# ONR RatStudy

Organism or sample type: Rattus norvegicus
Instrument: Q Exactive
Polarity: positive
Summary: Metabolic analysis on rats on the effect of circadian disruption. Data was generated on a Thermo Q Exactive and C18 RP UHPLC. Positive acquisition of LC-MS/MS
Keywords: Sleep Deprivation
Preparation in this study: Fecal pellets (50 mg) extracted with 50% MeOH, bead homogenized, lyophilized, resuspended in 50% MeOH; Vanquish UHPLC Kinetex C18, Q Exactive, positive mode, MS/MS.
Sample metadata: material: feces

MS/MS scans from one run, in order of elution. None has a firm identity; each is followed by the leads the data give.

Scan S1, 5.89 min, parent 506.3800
(167.070 1000) [C9H11O3+], (443.315 900) [C28H43O4+], (415.321 372) [C27H43O3+], (444.318 222), (81.070 212) [C6H9+], (425.304 209) [C28H41O3+], (151.075 189) [C9H11O2+], (95.085 164) [C7H11+], (207.101 161) [C12H15O3+], (461.325 150) [C28H45O5+], (97.101 140) [C7H13+], (89.060 92), (83.086 92) [C6H11+], (69.070 91) [C5H9+], (109.101 90) [C8H13+], (135.117 76) [C10H15+], (189.091 76) [C12H13O2+], (416.318 74) [C26H42NO3+], (165.091 74) [C10H13O2+], (205.086 62) [C12H13O3+], (107.086 58) [C8H11+], (426.306 58)
Interpretation: Ion formula probably C30H52NO5+. Estimated probability 0.78.

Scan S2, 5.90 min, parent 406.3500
(73.029 1000) [C3H5O2+], (151.097 371) [C6H15O4+], (89.060 333), (271.023 189), (57.070 182) [C4H9+], (179.091 132) [C7H15O5+], (71.086 115) [C5H11+], (133.086 98), (81.070 94) [C6H9+], (85.101 91) [C6H13+], (95.085 49) [C7H11+]
Interpretation: Likely formula C22H44O5 ([M+NH4]+, ion C22H48NO5+). Estimated probability 0.90.
Candidates for C22H44O5 [M+NH4]+, with the chance of each: CCCCCCCCCCCCCCCOCCOCCOCCOC=O (in silico) (0.16); not listed (0.84)

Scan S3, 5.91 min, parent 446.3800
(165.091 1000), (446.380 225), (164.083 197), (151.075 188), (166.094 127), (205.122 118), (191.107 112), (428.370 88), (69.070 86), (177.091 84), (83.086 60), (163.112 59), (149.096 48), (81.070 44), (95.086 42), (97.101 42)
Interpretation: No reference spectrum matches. No confident formula. Low-mass fragments fit 83.086 C6H11+, 69.070 C5H9+.

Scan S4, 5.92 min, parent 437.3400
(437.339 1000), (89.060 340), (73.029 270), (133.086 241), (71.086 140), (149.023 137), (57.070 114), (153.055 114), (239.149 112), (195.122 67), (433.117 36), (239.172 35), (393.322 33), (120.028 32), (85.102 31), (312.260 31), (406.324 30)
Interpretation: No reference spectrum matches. No confident formula. Low-mass fragments fit 89.060 C4H9O2+, 85.102 C6H13+, 73.029 C3H5O2+, 71.086 C5H11+, 57.070 C4H9+. Commonly read as 89.060 (polyethylene glycol unit), though other structures fit.

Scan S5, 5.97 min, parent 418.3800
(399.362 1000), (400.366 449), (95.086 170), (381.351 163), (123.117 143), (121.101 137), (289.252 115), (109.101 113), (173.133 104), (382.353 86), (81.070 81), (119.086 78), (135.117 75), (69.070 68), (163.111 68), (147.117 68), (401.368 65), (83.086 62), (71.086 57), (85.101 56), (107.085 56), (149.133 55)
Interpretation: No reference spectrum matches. No confident formula. Low-mass fragments fit 173.133 C13H17+, 149.133 C11H17+, 147.117 C11H15+, 135.117 C10H15+, 123.117 C9H15+, 119.086 C9H11+, 109.101 C8H13+, 107.085 C8H11+, 95.086 C7H11+, 85.101 C6H13+, 83.086 C6H11+, 81.070 C6H9+, 71.086 C5H11+, 69.070 C5H9+.

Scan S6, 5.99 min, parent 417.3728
(399.362 1000) [C28H47O+], (400.367 334), (119.086 219) [C9H11+], (381.350 177) [C28H45+], (95.086 140) [C7H11+], (123.117 126) [C9H15+], (120.089 119), (121.101 92), (109.101 83) [C8H13+], (289.252 82) [C20H33O+], (135.117 79) [C10H15+], (173.133 75) [C13H17+], (147.116 75) [C11H15+], (81.070 61) [C6H9+], (107.085 59) [C8H11+], (133.101 59) [C10H13+], (163.111 56) [C11H15O+], (69.070 50) [C5H9+], (149.096 49) [C10H13O+], (161.132 45) [C12H17+], (97.101 44) [C7H13+], (73.028 44) [C3H5O2+]
Interpretation: Likely formula C28H48O2 ([M+H]+, ion C28H49O2+). Estimated probability 0.88.
Candidates for C28H48O2 [M+H]+, with the chance of each: CC(C)CCCC(C)C1CC(C)(O)C2C3=CCC4CC(O)CCC4(C)C3CCC12C (0.11); CC(C)CCCC(C)C1CC(O)C2(C)C3=CCC4CC(O)CCC4(C)C3CCC12C (0.05); CC(C)CCCC(C)C1CCC2C3C(CCC12C)C1(C)CCC(O)CC1=CC3(C)O (0.03); not listed (0.81)

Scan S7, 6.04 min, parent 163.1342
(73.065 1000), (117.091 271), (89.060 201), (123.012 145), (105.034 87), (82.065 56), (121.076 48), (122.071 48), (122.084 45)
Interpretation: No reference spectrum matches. No confident formula. Low-mass fragments fit 89.060 C4H9O2+, 73.065 C4H9O+. Commonly read as 89.060 (polyethylene glycol unit), though other structures fit.

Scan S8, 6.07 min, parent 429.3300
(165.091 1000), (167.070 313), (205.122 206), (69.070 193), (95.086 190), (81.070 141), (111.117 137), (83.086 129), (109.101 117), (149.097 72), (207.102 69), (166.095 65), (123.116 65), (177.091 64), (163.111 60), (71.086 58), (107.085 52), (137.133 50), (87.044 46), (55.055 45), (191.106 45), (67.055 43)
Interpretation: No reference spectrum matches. Tentative formulas, best first: C23H45N2O5+ (100% of fragment height). Low-mass fragments fit 149.097 C10H13O+, 137.133 C10H17+, 123.116 C9H15+, 111.117 C8H15+, 109.101 C8H13+, 107.085 C8H11+, 95.086 C7H11+, 83.086 C6H11+, 81.070 C6H9+, 71.086 C5H11+, 69.070 C5H9+.

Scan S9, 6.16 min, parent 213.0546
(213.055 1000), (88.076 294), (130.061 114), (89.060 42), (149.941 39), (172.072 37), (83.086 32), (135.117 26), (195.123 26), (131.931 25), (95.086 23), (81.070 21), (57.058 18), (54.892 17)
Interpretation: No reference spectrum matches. No confident formula. Low-mass fragments fit 89.060 C4H9O2+, 88.076 C4H10NO+.

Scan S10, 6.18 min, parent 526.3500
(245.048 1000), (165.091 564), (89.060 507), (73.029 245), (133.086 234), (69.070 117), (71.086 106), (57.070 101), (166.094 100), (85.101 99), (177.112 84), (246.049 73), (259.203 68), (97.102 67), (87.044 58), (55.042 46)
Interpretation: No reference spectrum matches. No confident formula. Low-mass fragments fit 97.102 C7H13+, 89.060 C4H9O2+, 87.044 C4H7O2+, 85.101 C6H13+, 73.029 C3H5O2+, 71.086 C5H11+, 69.070 C5H9+, 57.070 C4H9+. Commonly read as 89.060 (polyethylene glycol unit), though other structures fit.

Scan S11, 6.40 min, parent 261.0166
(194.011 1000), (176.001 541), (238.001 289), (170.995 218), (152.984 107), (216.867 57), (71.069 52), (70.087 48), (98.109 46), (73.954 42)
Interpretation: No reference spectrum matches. Tentative formulas, best first: C8H9N2O6S+ (61% of fragment height); C11H6ClN4O2+ (61% of fragment height).

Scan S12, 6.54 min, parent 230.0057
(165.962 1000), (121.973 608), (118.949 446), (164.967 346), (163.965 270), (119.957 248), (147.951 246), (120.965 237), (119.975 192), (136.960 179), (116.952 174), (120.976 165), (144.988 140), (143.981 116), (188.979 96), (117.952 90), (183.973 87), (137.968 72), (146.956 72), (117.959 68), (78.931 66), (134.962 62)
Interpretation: Likely inorganic or metal-containing ion. Estimated probability 0.80.

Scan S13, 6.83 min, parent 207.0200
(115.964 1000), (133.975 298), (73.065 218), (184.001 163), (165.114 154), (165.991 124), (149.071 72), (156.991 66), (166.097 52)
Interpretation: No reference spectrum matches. No confident formula.

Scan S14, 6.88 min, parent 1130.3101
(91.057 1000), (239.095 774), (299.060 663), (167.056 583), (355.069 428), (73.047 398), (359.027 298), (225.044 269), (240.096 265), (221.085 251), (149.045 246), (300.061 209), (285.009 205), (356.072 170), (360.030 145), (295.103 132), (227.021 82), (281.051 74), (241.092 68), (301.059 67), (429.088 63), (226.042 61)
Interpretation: Likely siloxane background ion. Estimated probability 0.95.

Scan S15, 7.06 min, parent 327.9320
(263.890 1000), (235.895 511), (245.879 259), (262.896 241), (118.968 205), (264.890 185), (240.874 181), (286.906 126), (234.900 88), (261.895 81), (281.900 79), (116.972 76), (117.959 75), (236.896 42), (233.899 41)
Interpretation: Likely inorganic or metal-containing ion. Estimated probability 0.80.

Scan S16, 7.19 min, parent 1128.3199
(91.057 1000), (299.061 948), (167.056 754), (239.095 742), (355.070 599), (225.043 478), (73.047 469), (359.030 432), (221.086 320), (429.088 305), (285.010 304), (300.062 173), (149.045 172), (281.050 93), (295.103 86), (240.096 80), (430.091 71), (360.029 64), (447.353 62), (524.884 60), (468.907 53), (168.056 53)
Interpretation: Likely siloxane background ion. Estimated probability 0.95.

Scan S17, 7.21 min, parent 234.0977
(73.029 1000) [C3H5O2+], (188.092 389) [C8H14NO4+], (234.097 244) [C9H16NO6+ precursor], (174.076 203) [C7H12NO4+], (187.882 196), (210.899 188)
Interpretation: Likely formula C9H15NO6 ([M+H]+, ion C9H16NO6+). Class: Carboxylic acids and derivatives. Estimated probability 0.79.

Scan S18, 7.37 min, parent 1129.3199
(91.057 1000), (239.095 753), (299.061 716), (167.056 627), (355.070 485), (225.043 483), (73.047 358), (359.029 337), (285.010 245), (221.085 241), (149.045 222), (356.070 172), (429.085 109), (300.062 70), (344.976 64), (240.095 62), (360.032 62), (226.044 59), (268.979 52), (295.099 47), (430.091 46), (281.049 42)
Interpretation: Likely siloxane background ion. Estimated probability 0.95.

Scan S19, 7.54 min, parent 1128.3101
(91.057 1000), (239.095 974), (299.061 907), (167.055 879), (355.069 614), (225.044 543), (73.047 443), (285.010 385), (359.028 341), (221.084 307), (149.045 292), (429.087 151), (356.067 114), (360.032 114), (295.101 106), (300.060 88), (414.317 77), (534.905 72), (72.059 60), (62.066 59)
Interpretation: Likely siloxane background ion. Estimated probability 0.95.

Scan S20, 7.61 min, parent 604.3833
(177.127 1000) [C12H17O+], (263.164 714) [C16H23O3+], (207.101 697) [C12H15O3+], (87.044 415) [C4H7O2+], (264.167 129), (121.065 121) [C8H9O+], (178.131 104), (219.138 60) [C14H19O2+], (208.104 57), (163.076 51) [C10H11O2+], (162.998 40)
Interpretation: Likely Cc1cc(CCC(=O)OCCOCCOCCOC(=O)CCc2cc(C)c(O)c(C(C)(C)C)c2)cc(C(C)(C)C)c1O (C34H50O8, [M+NH4]+). Class: Benzene and substituted derivatives. Estimated probability 0.85.
Candidates for C34H50O8 [M+NH4]+, with the chance of each: Cc1cc(CCC(=O)OCCOCCOCCOC(=O)CCc2cc(C)c(O)c(C(C)(C)C)c2)cc(C(C)(C)C)c1O (0.85); not listed (0.15)

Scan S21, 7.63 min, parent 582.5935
(282.278 1000) [C18H36NO+], (281.295 349) [C18H37N2+], (299.307 316) [C18H39N2O+], (283.283 184), (537.532 169) [C34H69N2O2+], (64.978 87), (226.951 64), (338.066 52), (162.998 50), (380.983 48), (71.931 46), (90.977 44)
Interpretation: [M+NH4]+ of C36H72N2O2; probably N-[2-(hexadecanoylamino)ethyl]octadecanamide, CCCCCCCCCCCCCCCCCC(=O)NCCNC(=O)CCCCCCCCCCCCCCC or a near isomer. Estimated probability 0.71.
Candidates for C36H72N2O2 [M+NH4]+, with the chance of each: N-[2-(hexadecanoylamino)ethyl]octadecanamide, CCCCCCCCCCCCCCCCCC(=O)NCCNC(=O)CCCCCCCCCCCCCCC (0.71); not listed (0.29)

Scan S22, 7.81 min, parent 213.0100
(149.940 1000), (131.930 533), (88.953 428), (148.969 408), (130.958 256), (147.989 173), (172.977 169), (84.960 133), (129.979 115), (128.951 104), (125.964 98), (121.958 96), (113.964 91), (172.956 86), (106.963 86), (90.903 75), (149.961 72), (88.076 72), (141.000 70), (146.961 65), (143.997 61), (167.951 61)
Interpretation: Likely inorganic or metal-containing ion. Estimated probability 0.80.

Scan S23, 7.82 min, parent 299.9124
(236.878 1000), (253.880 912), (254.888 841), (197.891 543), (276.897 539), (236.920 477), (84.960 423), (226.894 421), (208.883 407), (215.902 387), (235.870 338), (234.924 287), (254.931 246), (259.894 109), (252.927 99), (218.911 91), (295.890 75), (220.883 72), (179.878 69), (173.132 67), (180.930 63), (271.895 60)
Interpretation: Likely inorganic or metal-containing ion. Estimated probability 0.80.

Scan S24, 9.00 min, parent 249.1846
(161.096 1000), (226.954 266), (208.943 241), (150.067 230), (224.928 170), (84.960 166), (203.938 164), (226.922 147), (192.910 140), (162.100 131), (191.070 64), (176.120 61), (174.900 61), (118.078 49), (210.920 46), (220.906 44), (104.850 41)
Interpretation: Likely formula C16H24O2 ([M+H]+, ion C16H25O2+). Some main peaks are unassigned, so the spectrum may be mixed.
